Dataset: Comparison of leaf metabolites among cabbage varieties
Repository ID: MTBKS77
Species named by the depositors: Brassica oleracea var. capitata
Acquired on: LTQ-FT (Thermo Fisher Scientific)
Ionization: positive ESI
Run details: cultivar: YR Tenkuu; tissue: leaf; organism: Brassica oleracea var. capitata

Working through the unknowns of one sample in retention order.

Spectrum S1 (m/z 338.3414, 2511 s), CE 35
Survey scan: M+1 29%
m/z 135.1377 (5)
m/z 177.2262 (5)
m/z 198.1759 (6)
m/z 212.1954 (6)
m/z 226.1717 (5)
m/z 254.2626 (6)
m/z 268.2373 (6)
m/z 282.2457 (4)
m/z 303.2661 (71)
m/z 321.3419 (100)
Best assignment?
Best ion formula, uncertain: C22H44NO+. A better scan would help confirm this.

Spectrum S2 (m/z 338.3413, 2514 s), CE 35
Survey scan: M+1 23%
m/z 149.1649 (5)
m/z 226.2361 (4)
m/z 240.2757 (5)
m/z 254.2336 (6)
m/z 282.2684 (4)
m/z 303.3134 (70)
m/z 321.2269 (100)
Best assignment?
Best ion formula, uncertain: C22H44NO+. A better scan would help confirm this. Much of the strong signal is not assigned to this ion.

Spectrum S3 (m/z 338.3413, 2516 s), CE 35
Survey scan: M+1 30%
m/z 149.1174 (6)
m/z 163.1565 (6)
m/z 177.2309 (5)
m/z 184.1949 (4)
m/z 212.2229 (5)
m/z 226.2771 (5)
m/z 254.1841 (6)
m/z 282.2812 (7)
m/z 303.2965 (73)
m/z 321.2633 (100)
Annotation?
Best ion formula, uncertain: C22H44NO+. A better scan would help confirm this. Much of the strong signal is not assigned to this ion.

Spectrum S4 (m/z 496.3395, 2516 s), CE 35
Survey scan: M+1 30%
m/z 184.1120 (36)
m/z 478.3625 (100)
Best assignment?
Best ion formula, uncertain: C24H51NO7P+. A better scan would help confirm this. Much of the strong signal is not assigned to this ion.

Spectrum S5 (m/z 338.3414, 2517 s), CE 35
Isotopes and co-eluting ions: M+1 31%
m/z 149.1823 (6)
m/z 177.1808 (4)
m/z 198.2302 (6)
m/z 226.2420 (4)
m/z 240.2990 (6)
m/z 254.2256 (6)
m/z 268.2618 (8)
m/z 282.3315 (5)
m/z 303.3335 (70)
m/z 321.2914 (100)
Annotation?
Best ion formula, uncertain: C22H44NO+. A better scan would help confirm this. Much of the strong signal is not assigned to this ion.

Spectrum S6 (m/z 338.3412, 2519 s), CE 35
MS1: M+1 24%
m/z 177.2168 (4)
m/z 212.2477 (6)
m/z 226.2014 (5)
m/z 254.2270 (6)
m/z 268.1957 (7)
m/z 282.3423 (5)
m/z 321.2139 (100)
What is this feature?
Best ion formula, uncertain: C22H44NO+. A better scan would help confirm this. Much of the strong signal is not assigned to this ion.

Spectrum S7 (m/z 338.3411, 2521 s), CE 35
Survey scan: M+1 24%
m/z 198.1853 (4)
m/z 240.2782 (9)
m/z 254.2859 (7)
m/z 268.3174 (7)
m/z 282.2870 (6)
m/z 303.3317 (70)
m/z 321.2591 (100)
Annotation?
Best ion formula, uncertain: C22H44NO+. A better scan would help confirm this. Much of the strong signal is not assigned to this ion.

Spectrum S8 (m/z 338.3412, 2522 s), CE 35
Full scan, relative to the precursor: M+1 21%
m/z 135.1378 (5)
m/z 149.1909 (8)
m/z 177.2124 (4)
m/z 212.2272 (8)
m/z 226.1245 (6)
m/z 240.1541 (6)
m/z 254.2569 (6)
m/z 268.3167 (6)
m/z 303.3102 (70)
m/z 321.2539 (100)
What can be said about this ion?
Best ion formula, uncertain: C22H44NO+. A better scan would help confirm this. Much of the strong signal is not assigned to this ion.
